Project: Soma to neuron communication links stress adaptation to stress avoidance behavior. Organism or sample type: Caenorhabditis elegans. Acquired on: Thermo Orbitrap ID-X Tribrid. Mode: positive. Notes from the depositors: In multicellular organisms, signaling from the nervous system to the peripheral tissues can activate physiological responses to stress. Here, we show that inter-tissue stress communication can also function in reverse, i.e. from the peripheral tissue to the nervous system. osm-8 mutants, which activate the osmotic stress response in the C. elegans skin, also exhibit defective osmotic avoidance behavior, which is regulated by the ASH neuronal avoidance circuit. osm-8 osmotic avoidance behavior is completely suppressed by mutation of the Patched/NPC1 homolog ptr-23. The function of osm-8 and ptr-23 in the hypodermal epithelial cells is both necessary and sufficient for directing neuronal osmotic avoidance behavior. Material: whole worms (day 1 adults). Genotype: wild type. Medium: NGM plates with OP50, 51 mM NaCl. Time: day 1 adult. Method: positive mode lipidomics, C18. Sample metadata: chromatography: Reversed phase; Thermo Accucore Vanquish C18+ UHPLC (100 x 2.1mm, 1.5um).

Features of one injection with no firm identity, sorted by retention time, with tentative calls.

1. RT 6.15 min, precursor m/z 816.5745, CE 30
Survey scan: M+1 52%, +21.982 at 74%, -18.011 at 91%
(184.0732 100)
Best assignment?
Likely the lipid PC 36:3;O2 (C44H82NO10P, [M+H]+). Estimated probability 0.88.
Annotated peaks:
  184.0732 = C5H15NO4P+

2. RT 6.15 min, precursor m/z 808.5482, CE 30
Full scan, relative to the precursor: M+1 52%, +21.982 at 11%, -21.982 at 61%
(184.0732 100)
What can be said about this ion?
Tentative composition C45H79NO9P+.
Annotated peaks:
  184.0732 = C5H15NO4P+

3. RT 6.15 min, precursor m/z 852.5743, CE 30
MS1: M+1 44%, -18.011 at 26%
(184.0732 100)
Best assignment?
Tentative composition C47H83NO10P+. Estimated probability 0.66.
Annotated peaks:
  184.0732 = C5H15NO4P+

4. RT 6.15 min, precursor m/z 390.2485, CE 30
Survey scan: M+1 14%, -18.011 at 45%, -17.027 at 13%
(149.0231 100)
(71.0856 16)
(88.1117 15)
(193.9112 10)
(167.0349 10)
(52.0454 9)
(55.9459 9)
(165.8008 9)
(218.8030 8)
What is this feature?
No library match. Formula: undetermined. Low-mass fragments fit 88.1117 C5H14N+, 71.0856 C5H11+.

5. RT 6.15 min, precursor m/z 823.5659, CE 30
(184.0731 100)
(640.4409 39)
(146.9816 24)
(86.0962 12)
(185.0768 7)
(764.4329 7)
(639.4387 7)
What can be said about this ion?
Likely the lipid PC 38:6;O (C46H80NO9P, [M+H]+). The selected precursor is its M+1 isotope peak. Estimated probability 0.82. The spectrum may be mixed.

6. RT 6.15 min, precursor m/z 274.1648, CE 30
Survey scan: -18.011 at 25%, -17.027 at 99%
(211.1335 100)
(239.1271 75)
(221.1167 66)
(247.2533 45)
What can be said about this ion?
Composition C13H24NO5+; not identified further.

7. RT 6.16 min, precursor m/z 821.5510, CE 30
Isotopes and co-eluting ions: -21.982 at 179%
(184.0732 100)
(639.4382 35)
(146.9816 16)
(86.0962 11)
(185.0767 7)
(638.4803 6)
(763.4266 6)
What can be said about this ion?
Likely the lipid PC 38:7;O (C46H78NO9P, [M+H]+). The selected precursor is its M+1 isotope peak. Estimated probability 0.83.

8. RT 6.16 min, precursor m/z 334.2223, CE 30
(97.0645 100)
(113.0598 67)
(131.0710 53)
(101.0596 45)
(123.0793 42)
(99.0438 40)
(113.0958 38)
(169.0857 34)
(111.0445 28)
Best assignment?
C16H32NO6+; most likely C16H28O6 as [M+NH4]+. No structure assigned. Estimated probability 0.73. The spectrum may be mixed.
Annotated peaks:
  97.0645 = C6H9O+
  99.0438 = C5H7O2+
  101.0596 = C5H9O2+
  111.0445 = C6H7O2+
  113.0598 = C6H9O2+
  113.0958 = C7H13O+
  123.0793 = C8H11O+
  169.0857 = C9H13O3+ (loss of C7H19NO3)
